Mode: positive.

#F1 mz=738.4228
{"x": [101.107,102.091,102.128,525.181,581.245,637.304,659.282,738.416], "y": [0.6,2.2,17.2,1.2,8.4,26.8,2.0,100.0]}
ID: Candidate ion formulas, none certain: C35H64NO15+ 0.10. By mass alone: 102.128 C6H16N+, 102.091 C5H12NO+. RT = 161 s

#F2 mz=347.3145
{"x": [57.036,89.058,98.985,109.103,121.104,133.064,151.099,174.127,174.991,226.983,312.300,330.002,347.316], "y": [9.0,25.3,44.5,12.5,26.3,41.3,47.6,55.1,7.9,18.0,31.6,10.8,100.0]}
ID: Composition C20H43O4+; not identified further. A better scan would help confirm this. RT = 159 s

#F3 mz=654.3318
{"x": [337.024,393.086,469.118,525.179,581.241,635.277,637.304,638.962,654.330], "y": [3.9,5.1,3.5,12.2,30.0,2.2,100.0,3.2,12.2], "ann": ["","C15H23O8P2+","","C25H35O8P2+","C29H43O8P2+ (loss of C4H11N)","","C33H51O8P2+ (loss of NH3)","","C33H54NO8P2+ (precursor)"]}
ID: Tentatively CC(C)(C)c1ccc(OP2(=O)OCC3(CO2)COP(=O)(Oc2ccc(C(C)(C)C)cc2C(C)(C)C)OC3)c(C(C)(C)C)c1 (C33H50O8P2, [M+NH4]+). (p = 0.63). RT = 160 s.
Chance of each structure for C33H50O8P2 [M+NH4]+: CC(C)(C)c1ccc(OP2(=O)OCC3(CO2)COP(=O)(Oc2ccc(C(C)(C)C)cc2C(C)(C)C)OC3)c(C(C)(C)C)c1, p=0.63; none of these, p=0.37

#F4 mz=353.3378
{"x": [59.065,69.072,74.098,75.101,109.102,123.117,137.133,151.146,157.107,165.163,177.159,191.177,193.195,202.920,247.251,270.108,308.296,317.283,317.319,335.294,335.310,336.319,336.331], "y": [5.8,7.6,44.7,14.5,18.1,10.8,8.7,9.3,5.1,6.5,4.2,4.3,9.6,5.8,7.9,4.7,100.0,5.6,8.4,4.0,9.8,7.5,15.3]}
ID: By mass alone: 137.133 C10H17+, 123.117 C9H15+. RT = 168 s

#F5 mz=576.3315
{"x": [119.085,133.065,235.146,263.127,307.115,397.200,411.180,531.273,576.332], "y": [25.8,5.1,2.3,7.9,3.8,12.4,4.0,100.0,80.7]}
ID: Candidate ion formulas, none certain: C35H46NO6+ 0.62. If C35H46NO6+: fragment formulas: 531.273 C33H39O6+, 411.180 C24H27O6+, 397.200 C24H29O5+, 263.127 C15H19O4+, 133.065 C9H9O+, 119.085 C9H11+. Mass differences fit C2H7N to 531.273. RT = 157 s

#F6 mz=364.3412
{"x": [89.060,133.086,151.096,347.314,364.341], "y": [20.2,7.6,100.0,54.4,52.1], "ann": ["","","C6H15O4+","C20H43O4+ (loss of NH3)","C20H46NO4+ (precursor)"]}
ID: Likely 2-[2-(2-tetradecoxyethoxy)ethoxy]ethanol, CCCCCCCCCCCCCCOCCOCCOCCO or a close isomer (C20H42O4, [M+NH4]+). Likely class: Organooxygen compounds. (p = 0.72). RT = 166 s.
Chance of each structure for C20H42O4 [M+NH4]+: 2-[2-(2-tetradecoxyethoxy)ethoxy]ethanol, CCCCCCCCCCCCCCOCCOCCOCCO, p=0.72; none of these, p=0.28

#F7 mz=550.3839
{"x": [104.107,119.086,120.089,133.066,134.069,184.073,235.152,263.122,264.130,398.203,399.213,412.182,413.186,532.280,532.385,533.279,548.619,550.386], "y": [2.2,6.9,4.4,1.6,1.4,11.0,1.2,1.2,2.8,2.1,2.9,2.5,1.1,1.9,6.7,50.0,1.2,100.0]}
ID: Composition C28H57NO7P+; not identified further. RT = 157 s

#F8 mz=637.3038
{"x": [337.024,393.087,469.118,525.181,581.242,635.275,637.305], "y": [8.3,9.5,6.3,25.7,70.0,1.5,100.0], "ann": ["","C15H23O8P2+","C21H27O8P2+","C25H35O8P2+","C29H43O8P2+ (loss of C4H8)","","C33H51O8P2+ (precursor)"]}
ID: Best ion formula, uncertain: C33H51O8P2+. This ion alone may not settle the call. (p = 0.74). RT = 162 s

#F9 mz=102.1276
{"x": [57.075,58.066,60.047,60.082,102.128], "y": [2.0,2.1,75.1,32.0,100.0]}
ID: Best ion formula, uncertain: C6H16N+. RT = 177 s

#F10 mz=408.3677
{"x": [89.061,133.085,151.096,177.111,195.122,391.342,408.368], "y": [12.4,18.5,3.6,5.8,100.0,75.3,60.6], "ann": ["","","","","C8H19O5+","C22H47O5+ (loss of NH3)","C22H50NO5+ (precursor)"]}
ID: Tentatively 2-[2-[2-(2-tetradecoxyethoxy)ethoxy]ethoxy]ethanol, CCCCCCCCCCCCCCOCCOCCOCCOCCO or a related isomer (C22H46O5, [M+NH4]+). Likely class: Organooxygen compounds. (p = 0.51). RT = 155 s.
Chance of each structure for C22H46O5 [M+NH4]+: 2-[2-[2-(2-tetradecoxyethoxy)ethoxy]ethoxy]ethanol, CCCCCCCCCCCCCCOCCOCCOCCOCCO, p=0.51; none of these, p=0.49

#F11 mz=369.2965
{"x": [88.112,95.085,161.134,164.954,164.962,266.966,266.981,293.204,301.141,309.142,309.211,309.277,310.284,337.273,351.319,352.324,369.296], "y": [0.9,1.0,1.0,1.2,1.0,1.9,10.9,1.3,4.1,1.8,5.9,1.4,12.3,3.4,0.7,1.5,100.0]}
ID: Best ion formula, uncertain: C20H42NaO4+. This ion alone may not settle the call. RT = 170 s

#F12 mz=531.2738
{"x": [119.086,133.064,135.080,235.150,237.164,243.101,261.111,263.128,279.123,307.119,397.200,411.181,531.275], "y": [42.9,8.8,1.2,3.0,1.0,1.7,1.3,8.7,0.9,5.0,11.5,8.2,100.0], "ann": ["C9H11+","C9H9O+","","","","","","C15H19O4+","","","C24H29O5+","C24H27O6+","C33H39O6+ (precursor)"]}
ID: Best ion formula, uncertain: C33H39O6+. This ion alone may not settle the call. (p = 0.79). RT = 171 s

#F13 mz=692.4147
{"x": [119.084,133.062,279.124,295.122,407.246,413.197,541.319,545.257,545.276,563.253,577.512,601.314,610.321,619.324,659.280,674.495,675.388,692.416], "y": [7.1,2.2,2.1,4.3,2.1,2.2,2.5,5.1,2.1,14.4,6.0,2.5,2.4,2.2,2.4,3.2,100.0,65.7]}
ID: Mass differences fit NH3 to 675.388. By mass alone: 119.084 C9H11+. RT = 156 s

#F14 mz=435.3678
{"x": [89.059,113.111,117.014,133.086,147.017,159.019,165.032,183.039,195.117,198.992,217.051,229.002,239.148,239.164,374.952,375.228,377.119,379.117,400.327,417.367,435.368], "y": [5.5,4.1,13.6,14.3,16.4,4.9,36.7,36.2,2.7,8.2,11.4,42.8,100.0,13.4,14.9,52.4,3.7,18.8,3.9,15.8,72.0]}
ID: Best ion formula, uncertain: C24H51O6+. RT = 155 s

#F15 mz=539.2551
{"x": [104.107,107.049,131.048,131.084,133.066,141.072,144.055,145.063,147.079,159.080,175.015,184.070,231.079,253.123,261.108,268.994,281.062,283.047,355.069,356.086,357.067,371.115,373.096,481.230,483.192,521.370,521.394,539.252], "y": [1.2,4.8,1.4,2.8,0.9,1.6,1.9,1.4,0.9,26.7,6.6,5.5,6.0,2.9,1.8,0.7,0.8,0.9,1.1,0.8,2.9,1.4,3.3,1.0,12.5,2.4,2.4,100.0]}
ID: Mass differences fit C4H8 to 483.192. By mass alone: 144.055 C8H6N3+, 131.084 C10H11+, 107.049 C7H7O+. RT = 178 s

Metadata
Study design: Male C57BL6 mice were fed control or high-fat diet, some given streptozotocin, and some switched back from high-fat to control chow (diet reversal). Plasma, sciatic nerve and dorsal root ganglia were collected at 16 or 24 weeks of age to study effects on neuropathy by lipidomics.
Run type: pooled QC
Data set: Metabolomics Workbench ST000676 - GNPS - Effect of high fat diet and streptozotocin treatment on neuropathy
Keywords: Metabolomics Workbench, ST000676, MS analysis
